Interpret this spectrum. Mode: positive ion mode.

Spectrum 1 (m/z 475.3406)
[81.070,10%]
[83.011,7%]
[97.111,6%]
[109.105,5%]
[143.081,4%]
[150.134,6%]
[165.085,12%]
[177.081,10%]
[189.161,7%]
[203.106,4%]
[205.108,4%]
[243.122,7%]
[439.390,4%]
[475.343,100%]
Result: By mass alone: 143.081 C6H11N2O2+, 81.070 C6H9+. RT = 0.8 min

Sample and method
Organism: Canis lupus familiaris
Method: LC-QTOF CSH column, positive mode, MS/MS
Material: colon contents (pooled)
Dataset: Metabolomics Workbench ST000328 - GNPS - Primary metabolites at different points along dog gastrointestinal tract (CSH chromatography)
Tags: Metabolomics Workbench, ST000328, Metabolomics
